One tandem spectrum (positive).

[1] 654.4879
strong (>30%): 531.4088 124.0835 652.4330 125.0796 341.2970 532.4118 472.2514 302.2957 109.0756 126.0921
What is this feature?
By mass alone: 126.0921 C7H12NO+, 109.0756 C6H9N2+. It comes off at 9.2 min.

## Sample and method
Species: Homo sapiens
Acquired on: maXis
Study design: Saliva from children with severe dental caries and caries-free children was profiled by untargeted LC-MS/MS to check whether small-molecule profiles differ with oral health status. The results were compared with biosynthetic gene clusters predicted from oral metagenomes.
Method: C18 reverse phase, ESI positive, maXis
Material: saliva
Extract: methanol-water (4:1)
Clinical group: healthy, caries free
Dentition stage: Mixed
Title: Children Saliva
Accession: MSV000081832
